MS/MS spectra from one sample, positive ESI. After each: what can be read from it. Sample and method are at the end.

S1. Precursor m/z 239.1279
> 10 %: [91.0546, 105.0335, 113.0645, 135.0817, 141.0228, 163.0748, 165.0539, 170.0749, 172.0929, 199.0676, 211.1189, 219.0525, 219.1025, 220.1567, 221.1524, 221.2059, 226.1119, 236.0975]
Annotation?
Tentative composition C13H19O4+. Some main peaks are unassigned, so the spectrum may be mixed. Observed at 3.7 min.

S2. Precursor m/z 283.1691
> 10 %: [107.0499 [C7H7O+ (C12H16O lost)], 108.0527, 147.0826, 181.1660, 189.1284 [C13H17O+ (C6H6O lost)], 225.1145, 283.1681 [C19H23O2+ precursor]]
≤ 10 %: [100.1101, 123.0809 [C8H11O+ (C11H12O lost)], 133.0648 [C9H9O+ (C10H14O lost)], 149.1404, 155.1112, 167.0163, 194.0614, 243.0739, 263.1299, 275.1848, 281.2256]
Best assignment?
Tentative composition C19H23O2+. Observed at 3.7 min.

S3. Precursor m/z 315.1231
> 10 %: [105.0327 [C7H5O+], 107.0486 [C7H7O+], 133.0643 [C9H9O+ (C9H10O4 lost)], 149.0602 [C9H9O2+ (C9H10O3 lost)], 150.0640, 185.0398, 251.0986, 279.1864, 291.0329, 299.1716]
≤ 10 %: [106.0399, 177.0999, 194.0446, 253.1522, 254.0691, 256.1300, 281.1931, 296.1120]
Which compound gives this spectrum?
Likely formula C18H18O5 ([M+H]+, ion C18H19O5+). Observed at 3.7 min.
Structure candidates for C18H18O5 [M+H]+, most likely first: 43% Diethylene glycol dibenzoate, O=C(OCCOCCOC(=O)c1ccccc1)c1ccccc1; 6% 2,2'-[Oxybis(2,1-ethanediyloxy)]dibenzaldehyde, O=Cc1ccccc1OCCOCCOc1ccccc1C=O; 51% other

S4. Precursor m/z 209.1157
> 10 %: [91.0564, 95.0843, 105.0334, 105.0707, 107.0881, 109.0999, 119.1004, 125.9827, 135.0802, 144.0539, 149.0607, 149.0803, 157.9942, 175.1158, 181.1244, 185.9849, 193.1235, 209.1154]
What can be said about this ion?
Composition C12H17O3+; not identified further. This scan alone may not settle the call. Some main peaks are unassigned, so the spectrum may be mixed. Observed at 3.7 min.

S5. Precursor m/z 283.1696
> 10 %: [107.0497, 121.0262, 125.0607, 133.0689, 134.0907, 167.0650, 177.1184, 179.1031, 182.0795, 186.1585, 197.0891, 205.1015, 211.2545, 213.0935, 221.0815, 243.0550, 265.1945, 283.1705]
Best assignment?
Tentative composition C19H23O2+. Some main peaks are unassigned, so the spectrum may be mixed. Observed at 3.8 min.

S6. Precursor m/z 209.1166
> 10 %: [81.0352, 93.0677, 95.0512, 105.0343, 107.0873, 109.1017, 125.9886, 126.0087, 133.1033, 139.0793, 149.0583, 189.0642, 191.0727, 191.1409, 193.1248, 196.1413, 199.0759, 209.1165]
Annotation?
Tentative composition C12H17O3+. Some main peaks are unassigned, so the spectrum may be mixed. Observed at 3.8 min.

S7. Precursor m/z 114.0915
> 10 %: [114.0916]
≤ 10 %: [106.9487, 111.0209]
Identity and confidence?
Tentative composition C6H12NO+. This scan alone may not settle the call. Observed at 4.0 min.

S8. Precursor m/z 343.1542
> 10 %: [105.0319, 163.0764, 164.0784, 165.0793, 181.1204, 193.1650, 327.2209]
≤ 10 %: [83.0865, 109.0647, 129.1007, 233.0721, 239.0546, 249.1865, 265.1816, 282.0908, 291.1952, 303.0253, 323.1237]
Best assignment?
[M+H]+ of C20H22O5; a weak lead is Di(propylene glycol) dibenzoate, CC(COCC(C)OC(=O)c1ccccc1)OC(=O)c1ccccc1 or something close to it. Some main peaks are unassigned, so the spectrum may be mixed. Observed at 4.1 min.

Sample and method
Sample origin: Homo sapiens
Instrument: maXis (Bruker Daltonics maXis series)
Preparation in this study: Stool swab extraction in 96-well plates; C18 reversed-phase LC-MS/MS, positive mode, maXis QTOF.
Material: human stool
Data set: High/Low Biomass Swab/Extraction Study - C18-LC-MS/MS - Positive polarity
Keywords: HighBiomass, LowBiomass
